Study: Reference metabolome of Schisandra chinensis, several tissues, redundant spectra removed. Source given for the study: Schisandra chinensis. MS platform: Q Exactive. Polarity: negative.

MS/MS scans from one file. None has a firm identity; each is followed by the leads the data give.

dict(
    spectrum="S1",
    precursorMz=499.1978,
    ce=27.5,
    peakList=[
    (59.0137, 7, "C2H3O2-"),
    (99.0453, 100, "C5H7O2-"),
    (251.0351, 5),
    (266.0602, 4),
    (267.0658, 7, "C16H11O4-"),
    (279.0296, 5),
    (280.0374, 19),
    (295.0613, 37, "C17H11O5-"),
    (307.1005, 3),
    (309.0772, 16, "C18H13O5- (C9H18O4 lost)"),
    (310.0846, 5),
    (325.1076, 18),
    (337.0716, 15, "C19H13O6- (C8H18O3 lost)"),
    (337.1078, 5, "C20H17O5- (C7H14O4 lost)"),
    (338.0780, 6),
    (342.0749, 21, "C18H14O7-•"),
    (352.0957, 16, "C20H16O6-•"),
    (367.1180, 10),
    (369.0962, 21),
    (384.1214, 10, "C21H20O7-•"),
    (399.1449, 59, "C22H23O7- (C5H8O2 lost)"),
    (400.1462, 5),
    (417.1564, 4),
    (427.2851, 7),
    (441.2625, 3),
    (455.3140, 10),
    (499.1990, 15, "C27H31O9- precursor")
]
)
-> Tentative composition C27H31O9-.

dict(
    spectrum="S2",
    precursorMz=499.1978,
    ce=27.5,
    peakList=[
    (68.9993, 9, "C3HO2-"),
    (99.0453, 100, "C5H7O2-"),
    (307.0613, 12, "C18H11O5- (C9H20O4 lost)"),
    (307.0978, 38, "C19H15O4- (C8H16O5 lost)"),
    (308.1014, 3),
    (309.0760, 4),
    (322.0856, 5),
    (337.0719, 7, "C19H13O6- (C8H18O3 lost)"),
    (337.1083, 37, "C20H17O5- (C7H14O4 lost)"),
    (367.1188, 4, "C21H19O6- (C6H12O3 lost)"),
    (399.1440, 4)
]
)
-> Tentative composition C27H31O9-.

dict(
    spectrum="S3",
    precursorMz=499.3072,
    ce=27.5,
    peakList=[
    (111.0454, 4, "C6H7O2-"),
    (369.2436, 100, "C24H33O3- (C6H10O3 lost)"),
    (370.2440, 9),
    (441.3019, 8, "C28H41O4- (C2H2O2 lost)"),
    (455.3187, 10, "C29H43O4- (CO2 lost)"),
    (499.3051, 48, "C30H43O6- precursor")
]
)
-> Tentative composition C30H43O6-.

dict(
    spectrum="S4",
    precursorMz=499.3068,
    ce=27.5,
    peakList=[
    (57.0345, 5, "C3H5O-"),
    (67.8996, 1),
    (138.0688, 2, "C8H10O2-•"),
    (257.1913, 1, "C18H25O-"),
    (335.2716, 1),
    (379.2649, 7, "C26H35O2- (C4H8O4 lost)"),
    (397.2749, 2, "C26H37O3- (C4H6O3 lost)"),
    (419.2959, 5, "C29H39O2- (CH4O4 lost)"),
    (437.3062, 8, "C29H41O3- (CH2O3 lost)"),
    (438.3081, 1),
    (455.3157, 9),
    (456.3178, 1),
    (463.2891, 1),
    (481.2963, 7, "C30H41O5- (H2O lost)"),
    (499.3069, 100, "C30H43O6- precursor")
]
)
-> Composition C30H43O6-; not identified further. Class: Prenol lipids.

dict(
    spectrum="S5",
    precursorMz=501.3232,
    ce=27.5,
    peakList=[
    (57.0344, 2, "C3H5O-"),
    (59.0138, 1, "C2H3O2-"),
    (69.0345, 2, "C4H5O-"),
    (71.0502, 1, "C4H7O-"),
    (73.0294, 1, "C3H5O2-"),
    (83.0505, 2, "C5H7O-"),
    (85.0296, 8, "C4H5O2-"),
    (87.0089, 7, "C3H3O3-"),
    (97.0297, 7, "C5H5O2-"),
    (97.0655, 1, "C6H9O-"),
    (99.0451, 2, "C5H7O2-"),
    (139.0773, 1, "C8H11O2-"),
    (197.9203, 1),
    (310.2335, 1),
    (329.8786, 1),
    (384.2177, 1),
    (393.1991, 1),
    (397.2742, 2, "C26H37O3- (C4H8O3 lost)"),
    (399.2920, 1, "C26H39O3- (C4H6O3 lost)"),
    (403.2845, 7),
    (415.2879, 2),
    (421.3120, 1, "C29H41O2- (CH4O4 lost)"),
    (439.3226, 7, "C29H43O3- (CH2O3 lost)"),
    (457.3332, 5, "C29H45O4- (CO2 lost)"),
    (465.2965, 1),
    (483.3142, 6),
    (492.6944, 1),
    (501.3229, 100, "C30H45O6- precursor")
]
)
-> Tentative composition C30H45O6-.

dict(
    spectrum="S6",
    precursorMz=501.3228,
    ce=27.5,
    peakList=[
    (57.0345, 5, "C3H5O-"),
    (59.0139, 7, "C2H3O2-"),
    (69.0104, 7),
    (78.9591, 5),
    (87.0088, 7, "C3H3O3-"),
    (242.0804, 2),
    (277.2174, 59, "C18H29O2-"),
    (355.3005, 5, "C25H39O- (C5H6O5 lost)"),
    (399.2910, 3, "C26H39O3- (C4H6O3 lost)"),
    (439.3221, 2),
    (443.2803, 5, "C27H39O5- (C3H6O lost)"),
    (457.3330, 9, "C29H45O4- (CO2 lost)"),
    (483.3129, 3, "C30H43O5- (H2O lost)"),
    (501.3228, 100, "C30H45O6- precursor")
]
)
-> Tentative composition C30H45O6-. This spectrum alone may not be enough to confirm it.

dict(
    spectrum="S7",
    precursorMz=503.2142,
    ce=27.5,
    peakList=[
    (55.0187, 3, "C3H3O-"),
    (57.0345, 8, "C3H5O-"),
    (59.0139, 26, "C2H3O2-"),
    (61.9883, 5),
    (71.0139, 26, "C3H3O2-"),
    (73.0295, 12, "C3H5O2-"),
    (83.0139, 11, "C4H3O2-"),
    (85.0296, 14, "C4H5O2-"),
    (87.0087, 4, "C3H3O3-"),
    (89.0246, 7, "C3H5O3-"),
    (99.0088, 4, "C4H3O3-"),
    (99.0452, 5, "C5H7O2-"),
    (101.0245, 25, "C4H5O3-"),
    (113.0247, 8, "C5H5O3-"),
    (125.0246, 10, "C6H5O3-"),
    (135.0453, 4, "C8H7O2-"),
    (151.0036, 4),
    (161.0454, 6, "C6H9O5-"),
    (164.0473, 3),
    (177.0195, 4, "C9H5O4-"),
    (179.0712, 5, "C10H11O3-"),
    (180.0793, 24, "C10H12O3-•"),
    (181.0873, 6, "C10H13O3-"),
    (195.1028, 31, "C11H15O3-"),
    (285.0406, 4),
    (357.1556, 43, "C17H25O8- (C6H10O4 lost)"),
    (465.1054, 3),
    (503.2140, 100, "C23H35O12- precursor")
]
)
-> Tentative composition C23H35O12-.

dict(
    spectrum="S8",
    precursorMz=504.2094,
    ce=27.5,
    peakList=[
    (59.0138, 23, "C2H3O2-"),
    (71.0139, 24, "C3H3O2-"),
    (89.0245, 37, "C3H5O3-"),
    (101.0244, 10, "C4H5O3-"),
    (113.0247, 3),
    (125.0247, 13, "C6H5O3-"),
    (131.0350, 17, "C5H7O4-"),
    (149.0457, 14, "C5H9O5-"),
    (167.1079, 100, "C10H15O2-"),
    (168.1119, 4),
    (191.0562, 7, "C7H11O6-"),
    (293.0878, 13, "C11H17O9-")
]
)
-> Tentative composition C22H34NO12-.

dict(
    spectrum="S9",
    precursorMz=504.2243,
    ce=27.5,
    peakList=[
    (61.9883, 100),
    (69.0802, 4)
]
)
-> Ranked ion formulas (unconfirmed): C26H34NO9-, score 0.85. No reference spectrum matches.

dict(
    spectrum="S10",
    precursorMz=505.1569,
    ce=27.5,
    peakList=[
    (57.0344, 10, "C3H5O-"),
    (59.0139, 70, "C2H3O2-"),
    (61.9883, 100),
    (71.0139, 40, "C3H3O2-"),
    (73.0295, 14, "C3H5O2-"),
    (85.0295, 16, "C4H5O2-"),
    (87.0089, 12, "C3H3O3-"),
    (88.9880, 47, "C2HO4-"),
    (89.0244, 73, "C3H5O3-"),
    (93.0347, 8, "C6H5O-"),
    (96.9600, 9),
    (101.0244, 30, "C4H5O3-"),
    (103.0401, 14, "C4H7O3-"),
    (119.0349, 12, "C4H7O4-"),
    (123.0447, 10, "C7H7O2-"),
    (125.0245, 39, "C6H5O3-"),
    (131.0347, 9, "C5H7O4-"),
    (137.0243, 11, "C7H5O3-"),
    (145.0618, 16),
    (151.0402, 70, "C8H7O3-"),
    (163.0610, 8, "C6H11O5-"),
    (165.0184, 8),
    (191.0562, 11, "C7H11O6-"),
    (283.1535, 18),
    (289.0709, 9),
    (293.0887, 17, "C11H17O9-"),
    (307.1043, 11, "C12H19O9- (C9H10O5 lost)"),
    (359.1534, 9)
]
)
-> Composition C21H29O14-; not identified further.

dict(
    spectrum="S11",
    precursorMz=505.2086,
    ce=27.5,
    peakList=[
    (58.0059, 2),
    (59.0138, 45, "C2H3O2-"),
    (71.0138, 15, "C3H3O2-"),
    (72.9930, 3, "C2HO3-"),
    (73.0296, 4, "C3H5O2-"),
    (85.0296, 7, "C4H5O2-"),
    (89.0245, 8, "C3H5O3-"),
    (101.0243, 6, "C4H5O3-"),
    (109.0297, 8, "C6H5O2-"),
    (159.0452, 3, "C10H7O2-"),
    (161.0457, 3, "C6H9O5-"),
    (173.0606, 3, "C11H9O2-"),
    (189.0560, 2, "C11H9O3-"),
    (241.0500, 4),
    (253.0504, 2, "C15H9O4-"),
    (255.0671, 3, "C15H11O4-"),
    (268.0747, 2),
    (281.0812, 4),
    (283.0975, 2, "C17H15O4-"),
    (295.0984, 4, "C18H15O4-"),
    (299.0927, 3, "C17H15O5-"),
    (311.0936, 10, "C18H15O5- (C8H18O5 lost)"),
    (313.1086, 5, "C18H17O5- (C8H16O5 lost)"),
    (326.1154, 8),
    (341.1394, 17, "C20H21O5- (C6H12O5 lost)"),
    (344.1272, 10, "C19H20O6-•"),
    (359.1499, 19, "C20H23O6- (C6H10O4 lost)"),
    (505.2081, 100, "C26H33O10- precursor")
]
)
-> [M-H]- of C26H34O10; a weak lead is Aviculin, COc1cc(C2c3cc(O)c(OC)cc3CC(CO)C2COC2OC(C)C(O)C(O)C2O)ccc1O or something close to it.
Possible structures for C26H34O10 [M-H]- (probability): Aviculin, COc1cc(C2c3cc(O)c(OC)cc3CC(CO)C2COC2OC(C)C(O)C(O)C2O)ccc1O, p=0.18; COc1cc(C2c3cc(O)c(OC)cc3CC(COC3OC(C)C(O)C(O)C3O)C2CO)ccc1O (in silico), p=0.06; none of these, p=0.76

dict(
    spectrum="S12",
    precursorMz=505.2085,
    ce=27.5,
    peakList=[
    (59.0139, 50, "C2H3O2-"),
    (69.0994, 9),
    (71.0139, 20, "C3H3O2-"),
    (72.9929, 3, "C2HO3-"),
    (73.0296, 6, "C3H5O2-"),
    (85.0296, 9, "C4H5O2-"),
    (89.0245, 10, "C3H5O3-"),
    (101.0245, 10, "C4H5O3-"),
    (109.0297, 9, "C6H5O2-"),
    (123.0453, 3, "C7H7O2-"),
    (131.0351, 3, "C5H7O4-"),
    (159.0453, 4, "C10H7O2-"),
    (161.0455, 4, "C6H9O5-"),
    (172.0531, 4),
    (173.0608, 5, "C11H9O2-"),
    (189.0561, 3, "C11H9O3-"),
    (241.0507, 5, "C14H9O4-"),
    (281.0837, 5),
    (295.0979, 6, "C18H15O4-"),
    (311.0934, 9, "C18H15O5- (C8H18O5 lost)"),
    (313.1081, 9, "C18H17O5- (C8H16O5 lost)"),
    (325.2023, 4, "C18H29O5- (C8H4O5 lost)"),
    (326.1167, 8, "C19H18O5-•"),
    (341.1393, 14, "C20H21O5- (C6H12O5 lost)"),
    (344.1264, 14, "C19H20O6-•"),
    (359.1500, 31, "C20H23O6- (C6H10O4 lost)"),
    (373.2220, 7),
    (505.2074, 100, "C26H33O10- precursor")
]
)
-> [M-H]- of C26H34O10; a weak lead is Aviculin, COc1cc(C2c3cc(O)c(OC)cc3CC(CO)C2COC2OC(C)C(O)C(O)C2O)ccc1O or something close to it.
Possible structures for C26H34O10 [M-H]- (probability): Aviculin, COc1cc(C2c3cc(O)c(OC)cc3CC(CO)C2COC2OC(C)C(O)C(O)C2O)ccc1O, p=0.18; COc1cc(C2c3cc(O)c(OC)cc3CC(COC3OC(C)C(O)C(O)C3O)C2CO)ccc1O (in silico), p=0.06; none of these, p=0.76

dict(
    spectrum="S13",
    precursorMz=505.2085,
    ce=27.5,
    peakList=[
    (57.0345, 6, "C3H5O-"),
    (59.0138, 43, "C2H3O2-"),
    (71.0138, 13, "C3H3O2-"),
    (72.9931, 3, "C2HO3-"),
    (73.0297, 6, "C3H5O2-"),
    (85.0296, 10, "C4H5O2-"),
    (89.0245, 6, "C3H5O3-"),
    (99.0453, 5, "C5H7O2-"),
    (101.0245, 7, "C4H5O3-"),
    (109.0294, 12, "C6H5O2-"),
    (155.1081, 5, "C9H15O2-"),
    (159.0455, 5, "C10H7O2-"),
    (161.0457, 10, "C6H9O5-"),
    (173.0613, 6, "C11H9O2-"),
    (199.0981, 5, "C10H15O4-"),
    (241.0507, 6, "C14H9O4-"),
    (253.0511, 4, "C15H9O4-"),
    (255.0663, 4, "C15H11O4-"),
    (268.0741, 3),
    (281.0817, 5, "C17H13O4-"),
    (295.0981, 8, "C18H15O4-"),
    (311.0931, 13, "C18H15O5- (C8H18O5 lost)"),
    (313.1079, 8, "C18H17O5- (C8H16O5 lost)"),
    (326.1161, 12, "C19H18O5-•"),
    (341.1394, 23, "C20H21O5- (C6H12O5 lost)"),
    (344.1268, 16, "C19H20O6-•"),
    (359.1501, 35, "C20H23O6- (C6H10O4 lost)"),
    (505.2087, 100, "C26H33O10- precursor")
]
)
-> [M-H]- of C26H34O10; a weak lead is Aviculin, COc1cc(C2c3cc(O)c(OC)cc3CC(CO)C2COC2OC(C)C(O)C(O)C2O)ccc1O or something close to it.
Possible structures for C26H34O10 [M-H]- (probability): Aviculin, COc1cc(C2c3cc(O)c(OC)cc3CC(CO)C2COC2OC(C)C(O)C(O)C2O)ccc1O, p=0.18; COc1cc(C2c3cc(O)c(OC)cc3CC(COC3OC(C)C(O)C(O)C3O)C2CO)ccc1O (in silico), p=0.06; none of these, p=0.76

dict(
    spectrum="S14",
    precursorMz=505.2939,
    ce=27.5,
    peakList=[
    (57.0345, 2, "C3H5O-"),
    (69.0344, 1, "C4H5O-"),
    (78.9591, 2, "O3P-"),
    (95.0502, 2, "C6H7O-"),
    (109.0663, 1, "C7H9O-"),
    (111.0454, 1, "C6H7O2-"),
    (111.0817, 5, "C7H11O-"),
    (151.0743, 1),
    (155.0712, 1, "C8H11O3-"),
    (177.0533, 2),
    (224.0690, 1),
    (281.2487, 8, "C18H33O2-"),
    (319.1681, 2, "C15H28O5P- (C10H18O3 lost)"),
    (327.2330, 2, "C22H31O2- (C3H15O6P lost)"),
    (347.2018, 1),
    (367.2216, 1),
    (369.2433, 1, "C24H33O3- (CH13O5P lost)"),
    (391.2259, 5, "C19H36O6P- (C6H10O2 lost)"),
    (392.2299, 1),
    (411.2155, 1, "C18H36O8P- (C7H10 lost)"),
    (423.2924, 1),
    (445.2746, 4, "C23H42O6P- (C2H4O2 lost)"),
    (461.3032, 4, "C24H46O6P- (CO2 lost)"),
    (487.2837, 1, "C25H44O7P- (H2O lost)"),
    (505.2940, 100, "C25H46O8P- precursor")
]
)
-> Tentative composition C25H46O8P-.

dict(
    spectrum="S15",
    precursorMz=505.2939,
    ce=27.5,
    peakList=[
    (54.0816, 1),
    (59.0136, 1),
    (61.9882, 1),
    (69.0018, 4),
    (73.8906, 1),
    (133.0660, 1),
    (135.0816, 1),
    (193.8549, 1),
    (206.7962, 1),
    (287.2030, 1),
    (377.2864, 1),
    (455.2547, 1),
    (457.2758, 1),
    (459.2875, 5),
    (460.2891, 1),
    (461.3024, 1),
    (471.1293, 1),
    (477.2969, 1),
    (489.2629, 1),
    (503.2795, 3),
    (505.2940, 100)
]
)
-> Fragments with one fitting formula: 135.0816 C9H11O-, 59.0136 C2H3O2-. No confident formula. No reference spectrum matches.

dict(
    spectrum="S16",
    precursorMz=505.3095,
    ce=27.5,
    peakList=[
    (85.0662, 5, "C5H9O-"),
    (425.3420, 4, "C29H45O2- (CHClO2 lost)"),
    (469.3328, 100, "C30H45O4- (HCl lost)"),
    (470.3357, 12),
    (486.4405, 3)
]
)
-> [M+Cl]- of C30H46O4; best candidate, uncertain: enoxolone, CC1(C(=O)O)CCC2(C)CCC3(C)C(=CC(=O)C4C5(C)CCC(O)C(C)(C)C5CCC43C)C2C1. Class: Prenol lipids.
Possible structures for C30H46O4 [M+Cl]- (probability): enoxolone, CC1(C(=O)O)CCC2(C)CCC3(C)C(=CC(=O)C4C5(C)CCC(O)C(C)(C)C5CCC43C)C2C1, p=0.52; none of these, p=0.48

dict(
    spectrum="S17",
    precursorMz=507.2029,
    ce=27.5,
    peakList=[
    (59.0139, 4, "C2H3O2-"),
    (78.9591, 4),
    (113.0973, 3),
    (121.0297, 100, "C7H5O2-"),
    (136.0531, 4),
    (148.0534, 8),
    (163.0764, 9, "C10H11O2-"),
    (223.1343, 3),
    (293.2122, 18),
    (327.0510, 7, "C17H11O7- (C12H20O lost)"),
    (327.0877, 4),
    (343.2128, 15),
    (357.0977, 12, "C19H17O7- (C10H14O lost)"),
    (477.1554, 6, "C27H25O8- (C2H6 lost)"),
    (489.2893, 9),
    (492.1797, 47, "C28H28O8-•"),
    (493.1827, 7),
    (507.2021, 94, "C29H31O8- precursor")
]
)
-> Tentative composition C29H31O8-.
Possible structures for C29H32O8 [M-H]- (probability): COc1c(O)cc2c(c1OC)-c1c(cc(O)c(OC)c1OC)C(OC(=O)c1ccccc1)C(C)C(C)C2, p=0.19; none of these, p=0.81

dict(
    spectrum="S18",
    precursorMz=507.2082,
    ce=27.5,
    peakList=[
    (59.0139, 54, "C2H3O2-"),
    (71.0139, 29, "C3H3O2-"),
    (89.0245, 55, "C3H5O3-"),
    (101.0245, 19, "C4H5O3-"),
    (113.0246, 10, "C5H5O3-"),
    (119.0351, 7, "C4H7O4-"),
    (121.0300, 5, "C7H5O2-"),
    (125.0247, 11, "C6H5O3-"),
    (131.0351, 31, "C5H7O4-"),
    (149.0458, 22, "C5H9O5-"),
    (158.0375, 5),
    (159.0453, 9, "C10H7O2-"),
    (160.0530, 16, "C10H8O2-•"),
    (161.0607, 6, "C10H9O2-"),
    (167.1079, 70, "C10H15O2-"),
    (175.0769, 10, "C11H11O2-"),
    (179.0560, 6, "C6H11O6-"),
    (191.0565, 11, "C7H11O6-"),
    (253.0509, 4, "C15H9O4-"),
    (254.0584, 8),
    (255.0670, 4, "C15H11O4-"),
    (269.0822, 20, "C16H13O4-"),
    (293.0881, 13, "C11H17O9-"),
    (432.1577, 4),
    (447.1799, 5),
    (477.1925, 100),
    (478.1970, 10),
    (507.2037, 5, "C22H35O13- precursor")
]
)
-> Ion C22H35O13-, likely [M+HCOO]- of C21H34O11; structure open.
Possible structures for C21H34O11 [M+HCOO]- (probability): CC(C)=CCCC(C)=CC(=O)OC1OC(COC2OCC(O)C(O)C2O)C(O)C(O)C1O, p=0.42; none of these, p=0.58

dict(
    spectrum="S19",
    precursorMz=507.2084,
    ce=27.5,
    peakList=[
    (57.0345, 4),
    (59.0138, 100, "C2H3O2-"),
    (61.9882, 5),
    (71.0138, 16, "C3H3O2-"),
    (73.0293, 3),
    (85.0295, 5, "C4H5O2-"),
    (89.0245, 12, "C3H5O3-"),
    (101.0244, 10, "C4H5O3-"),
    (113.0245, 6, "C5H5O3-"),
    (119.0354, 4, "C4H7O4-"),
    (125.0245, 7, "C6H5O3-"),
    (161.0459, 7, "C6H9O5-"),
    (167.0719, 3),
    (179.0709, 3),
    (181.0508, 27, "C9H9O4-"),
    (196.0741, 30, "C10H12O4-•"),
    (211.0977, 73, "C11H15O4-"),
    (235.0824, 5, "C9H15O7-"),
    (345.0971, 4),
    (345.1578, 21),
    (447.1862, 3)
]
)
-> Ion C22H35O13-, likely [M+CH3COO]- of C20H32O11; structure open.
Possible structures for C20H32O11 [M+CH3COO]- (probability): COc1cc(OC(CO)COC2OC(CO)C(O)C(O)C2O)c(OC)cc1CCCO, p=0.27; COc1cc(CCCO)cc(OC)c1OC(CO)COC1OC(CO)C(O)C(O)C1O (in silico), p=0.11; none of these, p=0.62
